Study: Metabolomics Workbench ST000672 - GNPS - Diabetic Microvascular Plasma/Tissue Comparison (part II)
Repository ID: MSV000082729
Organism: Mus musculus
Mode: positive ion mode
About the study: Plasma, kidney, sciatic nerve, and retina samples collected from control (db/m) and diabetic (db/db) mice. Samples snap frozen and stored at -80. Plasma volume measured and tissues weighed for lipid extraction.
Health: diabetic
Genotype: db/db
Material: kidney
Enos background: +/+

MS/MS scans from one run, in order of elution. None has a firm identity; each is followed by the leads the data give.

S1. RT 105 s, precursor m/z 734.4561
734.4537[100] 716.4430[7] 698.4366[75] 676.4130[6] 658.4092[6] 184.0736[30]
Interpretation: Losses from the precursor: 2 H2O to 698.4366. Ranked ion formulas (unconfirmed): C39H64N3O10+, score 0.17. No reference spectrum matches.

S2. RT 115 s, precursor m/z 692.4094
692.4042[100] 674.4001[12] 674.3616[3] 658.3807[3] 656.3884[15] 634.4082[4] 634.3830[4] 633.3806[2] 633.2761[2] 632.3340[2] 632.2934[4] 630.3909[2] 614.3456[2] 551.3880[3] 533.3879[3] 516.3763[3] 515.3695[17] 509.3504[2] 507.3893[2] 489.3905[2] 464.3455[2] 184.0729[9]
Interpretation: Losses from the precursor: H2O to 674.4001. Ranked ion formulas (unconfirmed): C34H63NO11P+, score 0.78. Top candidate: [M+H]+ of C34H62NO11P. If C34H63NO11P+: main product ions: 674.4001 C34H61NO10P+, 656.3884 C34H59NO9P+, 634.4082 C32H61NO9P+, 633.3806 C32H58O10P+, 614.3456 C31H53NO9P+, 551.3880 C32H56O5P+, 507.3893 C27H55O8+, 489.3905 C31H53O4+. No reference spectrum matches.

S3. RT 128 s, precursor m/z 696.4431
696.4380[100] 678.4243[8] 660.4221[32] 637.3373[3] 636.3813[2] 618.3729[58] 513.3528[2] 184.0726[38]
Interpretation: Ranked ion formulas (unconfirmed): C34H67NO11P+, score 0.24. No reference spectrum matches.

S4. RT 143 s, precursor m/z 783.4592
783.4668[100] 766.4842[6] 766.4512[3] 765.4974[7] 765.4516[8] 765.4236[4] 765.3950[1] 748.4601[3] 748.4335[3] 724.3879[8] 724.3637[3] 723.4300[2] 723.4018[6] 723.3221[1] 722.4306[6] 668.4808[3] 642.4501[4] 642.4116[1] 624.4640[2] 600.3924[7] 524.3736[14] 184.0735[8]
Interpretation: Losses from the precursor: H2O to 765.4516, C3H9N to 724.3879. No confident formula. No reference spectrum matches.

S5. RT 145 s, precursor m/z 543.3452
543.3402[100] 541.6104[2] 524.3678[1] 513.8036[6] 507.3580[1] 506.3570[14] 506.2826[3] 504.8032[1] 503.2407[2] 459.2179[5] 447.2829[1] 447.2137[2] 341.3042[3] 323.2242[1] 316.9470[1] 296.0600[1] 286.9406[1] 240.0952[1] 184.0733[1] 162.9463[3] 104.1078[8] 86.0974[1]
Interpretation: By mass alone: 104.1078 C5H14NO+, 86.0974 C5H12N+. Often a marker: 104.1078 (choline); isomers are possible. No confident formula. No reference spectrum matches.

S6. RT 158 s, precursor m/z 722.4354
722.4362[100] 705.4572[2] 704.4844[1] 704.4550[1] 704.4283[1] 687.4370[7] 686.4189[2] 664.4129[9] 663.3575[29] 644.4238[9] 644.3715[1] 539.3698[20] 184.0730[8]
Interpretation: Ranked ion formulas (unconfirmed): C39H65NO9P+, score 0.52. Top candidate: [M+H]+ of C39H64NO9P. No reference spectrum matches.

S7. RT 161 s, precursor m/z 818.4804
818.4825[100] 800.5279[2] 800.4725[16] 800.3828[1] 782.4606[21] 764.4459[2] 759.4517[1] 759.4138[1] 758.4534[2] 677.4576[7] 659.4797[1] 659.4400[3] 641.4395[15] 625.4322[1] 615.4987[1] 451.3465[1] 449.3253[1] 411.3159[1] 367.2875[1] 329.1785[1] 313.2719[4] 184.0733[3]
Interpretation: Best ion formula, uncertain: C48H68NO10+.
Peaks: 313.2719: C19H37O3+; 449.3253: C27H45O5+; 625.4322: C35H61O9+; 659.4400: C38H61NO8+•; 659.4797: C47H63O2+; 759.4138: C45H59O10+ (C3H9N lost); 759.4517: C46H63O9+ (C2H5NO lost); 782.4606: C48H64NO8+ (2 H2O lost); 800.4725: C48H66NO9+ (H2O lost); 818.4825: C48H68NO10+ (precursor)

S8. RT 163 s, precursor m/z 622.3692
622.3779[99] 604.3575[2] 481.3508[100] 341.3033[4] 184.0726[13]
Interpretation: Losses from the precursor: C2H8NO4P to 481.3508. Ranked ion formulas (unconfirmed): C30H57NO10P+, score 0.58. Top candidate: [M+H]+ of C30H56NO10P. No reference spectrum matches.

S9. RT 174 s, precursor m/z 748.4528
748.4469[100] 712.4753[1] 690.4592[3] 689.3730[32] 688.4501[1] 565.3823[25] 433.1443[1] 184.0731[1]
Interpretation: Ranked ion formulas (unconfirmed): C41H67NO9P+, score 0.12. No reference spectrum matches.

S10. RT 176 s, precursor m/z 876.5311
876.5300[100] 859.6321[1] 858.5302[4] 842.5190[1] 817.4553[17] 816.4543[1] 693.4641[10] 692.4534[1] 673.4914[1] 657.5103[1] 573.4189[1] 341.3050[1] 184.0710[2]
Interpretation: Likely formula C46H80NO11P ([M+Na]+, ion C46H80NNaO11P+).

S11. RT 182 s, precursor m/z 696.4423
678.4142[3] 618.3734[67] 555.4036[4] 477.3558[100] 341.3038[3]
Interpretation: Ranked ion formulas (unconfirmed): C34H67NO11P+, score 0.18. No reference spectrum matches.

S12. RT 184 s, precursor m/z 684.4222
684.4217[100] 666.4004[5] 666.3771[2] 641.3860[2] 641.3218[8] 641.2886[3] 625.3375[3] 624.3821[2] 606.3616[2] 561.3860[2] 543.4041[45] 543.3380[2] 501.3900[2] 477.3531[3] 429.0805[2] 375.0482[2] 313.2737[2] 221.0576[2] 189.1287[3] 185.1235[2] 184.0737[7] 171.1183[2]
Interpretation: Best ion formula, uncertain: C36H63NO9P+.
Peaks: 189.1287: C13H17O+; 221.0576: C8H14O5P+; 313.2737: C19H37O3+; 543.4041: C34H55O5+; 684.4217: C36H63NO9P+ (precursor)

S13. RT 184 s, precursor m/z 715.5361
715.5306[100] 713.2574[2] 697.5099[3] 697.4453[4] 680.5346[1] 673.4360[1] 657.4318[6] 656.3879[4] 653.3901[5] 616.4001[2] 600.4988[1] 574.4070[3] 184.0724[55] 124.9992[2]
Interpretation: Probably SM 34:3;O3, C39H75N2O7P, as [M+H]+.

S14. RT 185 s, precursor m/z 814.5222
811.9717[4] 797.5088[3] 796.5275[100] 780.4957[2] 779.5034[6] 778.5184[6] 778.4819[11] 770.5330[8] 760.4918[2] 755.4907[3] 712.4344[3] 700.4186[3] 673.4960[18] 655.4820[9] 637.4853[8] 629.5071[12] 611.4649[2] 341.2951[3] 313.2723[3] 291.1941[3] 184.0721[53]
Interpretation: Best ion formula, uncertain: C36H82NO14P2+. This ion alone may not settle the call.

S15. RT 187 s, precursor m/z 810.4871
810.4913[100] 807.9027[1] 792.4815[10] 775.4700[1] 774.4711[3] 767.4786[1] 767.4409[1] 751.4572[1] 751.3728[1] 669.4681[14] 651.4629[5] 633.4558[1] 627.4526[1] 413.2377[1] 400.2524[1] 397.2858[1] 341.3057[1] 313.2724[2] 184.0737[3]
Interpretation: Best ion formula, uncertain: C43H73NO11P+.
Peaks: 313.2724: C19H37O3+; 341.3057: C21H41O3+; 397.2858: C23H42O3P+; 627.4526: C39H64O4P+; 751.4572: C41H68O10P+ (C2H5NO lost); 774.4711: C43H69NO9P+ (2 H2O lost); 792.4815: C43H71NO10P+ (H2O lost); 810.4913: C43H73NO11P+ (precursor)

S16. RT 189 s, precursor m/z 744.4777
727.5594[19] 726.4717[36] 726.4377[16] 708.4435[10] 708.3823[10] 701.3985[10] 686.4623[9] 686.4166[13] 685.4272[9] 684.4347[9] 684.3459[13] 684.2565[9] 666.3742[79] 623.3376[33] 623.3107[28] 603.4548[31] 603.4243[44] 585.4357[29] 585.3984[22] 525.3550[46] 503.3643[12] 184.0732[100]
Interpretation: Best ion formula, uncertain: C39H71NO10P+.
Peaks: 503.3643: C31H52O3P+; 525.3550: C26H54O8P+; 603.4548: C37H64O4P+; 686.4166: C36H63O10P+•; 726.4717: C39H69NO9P+ (H2O lost)

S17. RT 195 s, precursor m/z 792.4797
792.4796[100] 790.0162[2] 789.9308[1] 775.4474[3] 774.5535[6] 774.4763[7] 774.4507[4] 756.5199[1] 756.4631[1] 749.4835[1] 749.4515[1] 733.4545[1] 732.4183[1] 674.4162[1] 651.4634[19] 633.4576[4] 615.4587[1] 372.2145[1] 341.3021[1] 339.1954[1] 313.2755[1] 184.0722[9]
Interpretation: Losses from the precursor: H2O to 774.4763, C2H8NO4P to 651.4634. No confident formula. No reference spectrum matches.

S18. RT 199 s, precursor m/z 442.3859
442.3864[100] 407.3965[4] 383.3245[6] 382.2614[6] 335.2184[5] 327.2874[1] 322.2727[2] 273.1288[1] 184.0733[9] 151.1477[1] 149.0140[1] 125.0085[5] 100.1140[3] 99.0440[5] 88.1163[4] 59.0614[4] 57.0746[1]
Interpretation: By mass alone: 151.1477 C11H19+, 59.0614 C2H7N2+. No confident formula. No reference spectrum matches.

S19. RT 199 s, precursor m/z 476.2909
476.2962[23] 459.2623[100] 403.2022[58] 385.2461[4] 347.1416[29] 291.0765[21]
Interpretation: Ranked ion formulas (unconfirmed): C29H38N3O3+, score 0.18. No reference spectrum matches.

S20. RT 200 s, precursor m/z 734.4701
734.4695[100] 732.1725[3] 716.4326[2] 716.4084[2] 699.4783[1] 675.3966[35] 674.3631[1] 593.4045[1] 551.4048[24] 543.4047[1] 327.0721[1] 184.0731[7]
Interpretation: Likely formula C39H70NO8P ([M+Na]+, ion C39H70NNaO8P+). Class: Glycerophospholipids.
Peaks: 675.3966: C36H61NaO8P+ (C3H9N lost); 734.4695: C39H70NNaO8P+ (precursor)

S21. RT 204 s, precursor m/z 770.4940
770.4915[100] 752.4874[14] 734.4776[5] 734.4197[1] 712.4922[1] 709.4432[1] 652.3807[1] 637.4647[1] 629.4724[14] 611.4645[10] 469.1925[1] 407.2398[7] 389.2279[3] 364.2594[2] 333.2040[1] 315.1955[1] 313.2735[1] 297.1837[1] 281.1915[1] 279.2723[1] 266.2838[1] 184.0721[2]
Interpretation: Best ion formula, uncertain: C41H73NO10P+.
Peaks: 266.2838: C18H36N+; 281.1915: C20H25O+; 313.2735: C19H37O3+; 333.2040: C20H29O4+; 364.2594: C18H39NO4P+; 407.2398: C30H31O+; 709.4432: C39H66O9P+ (C2H7NO lost); 712.4922: C39H71NO8P+ (C2H2O2 lost); 734.4776: C41H69NO8P+ (2 H2O lost); 752.4874: C41H71NO9P+ (H2O lost); 770.4915: C41H73NO10P+ (precursor)

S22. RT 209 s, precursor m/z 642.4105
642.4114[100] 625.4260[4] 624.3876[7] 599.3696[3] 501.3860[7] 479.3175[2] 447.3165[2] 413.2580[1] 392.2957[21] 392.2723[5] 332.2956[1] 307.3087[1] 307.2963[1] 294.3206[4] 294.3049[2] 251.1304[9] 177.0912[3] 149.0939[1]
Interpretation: Best ion formula, uncertain: C34H61NO8P+.
